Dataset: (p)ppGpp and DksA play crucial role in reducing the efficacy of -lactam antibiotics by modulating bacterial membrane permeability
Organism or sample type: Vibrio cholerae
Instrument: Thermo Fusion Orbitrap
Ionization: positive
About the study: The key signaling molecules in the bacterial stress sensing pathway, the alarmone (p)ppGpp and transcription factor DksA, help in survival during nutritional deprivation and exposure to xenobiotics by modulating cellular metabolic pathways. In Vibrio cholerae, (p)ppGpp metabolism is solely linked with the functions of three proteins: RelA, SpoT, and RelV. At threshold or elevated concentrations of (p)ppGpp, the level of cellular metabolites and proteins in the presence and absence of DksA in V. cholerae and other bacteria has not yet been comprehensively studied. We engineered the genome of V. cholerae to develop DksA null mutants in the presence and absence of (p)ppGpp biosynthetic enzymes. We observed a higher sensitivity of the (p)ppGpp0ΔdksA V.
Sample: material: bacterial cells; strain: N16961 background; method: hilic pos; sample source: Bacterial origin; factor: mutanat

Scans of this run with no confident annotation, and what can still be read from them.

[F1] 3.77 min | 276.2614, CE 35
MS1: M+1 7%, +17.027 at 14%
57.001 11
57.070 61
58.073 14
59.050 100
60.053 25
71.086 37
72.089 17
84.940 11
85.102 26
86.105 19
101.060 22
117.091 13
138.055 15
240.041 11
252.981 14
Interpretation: Likely formula C16H34O3 ([M+H]+, ion C16H35O3+). The selected precursor is its M+1 isotope peak. Estimated probability 0.91.

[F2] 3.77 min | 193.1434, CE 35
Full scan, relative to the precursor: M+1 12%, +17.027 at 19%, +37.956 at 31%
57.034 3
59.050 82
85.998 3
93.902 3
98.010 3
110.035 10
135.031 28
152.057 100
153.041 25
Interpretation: Likely formula C9H20O4 ([M+H]+, ion C9H21O4+). Much of the strong signal is not assigned to this ion.

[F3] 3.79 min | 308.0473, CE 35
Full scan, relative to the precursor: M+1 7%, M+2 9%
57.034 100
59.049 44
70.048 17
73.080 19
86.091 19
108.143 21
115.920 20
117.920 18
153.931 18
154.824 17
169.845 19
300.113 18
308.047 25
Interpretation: Tentative composition C10H12KN4O5+. The selected precursor is its M+1 isotope peak.

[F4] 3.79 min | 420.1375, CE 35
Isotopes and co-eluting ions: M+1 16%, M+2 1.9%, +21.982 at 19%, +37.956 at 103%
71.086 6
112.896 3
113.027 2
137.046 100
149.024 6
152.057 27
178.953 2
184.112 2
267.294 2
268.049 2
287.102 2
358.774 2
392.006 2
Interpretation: Not annotated.

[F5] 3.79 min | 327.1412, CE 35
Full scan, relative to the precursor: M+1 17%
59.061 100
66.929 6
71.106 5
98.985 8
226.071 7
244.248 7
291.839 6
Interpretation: No annotation.

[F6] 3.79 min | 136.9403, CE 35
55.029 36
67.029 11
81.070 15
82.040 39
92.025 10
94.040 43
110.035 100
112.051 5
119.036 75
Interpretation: Unassigned. The spectrum may be mixed.

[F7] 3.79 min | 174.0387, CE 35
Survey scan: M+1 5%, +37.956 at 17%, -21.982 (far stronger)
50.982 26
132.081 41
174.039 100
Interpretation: Composition C5H5N5NaO+; not identified further. This ion alone may not settle the call.

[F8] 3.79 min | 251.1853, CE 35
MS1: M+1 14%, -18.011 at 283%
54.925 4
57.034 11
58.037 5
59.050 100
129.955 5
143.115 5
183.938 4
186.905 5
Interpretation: Tentatively Tetrapropylene glycol, CC(O)COC(C)COC(C)COC(C)CO (C12H26O5, [M+H]+). Estimated probability 0.65.
Peaks:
- 59.050: C3H7O+
- 57.034: C3H5O+
Chance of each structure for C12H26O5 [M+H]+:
- 65% Tetrapropylene glycol, CC(O)COC(C)COC(C)COC(C)CO
- 5% CC(O)COC(C)COCC(C)OCC(C)O
- 30% none of these
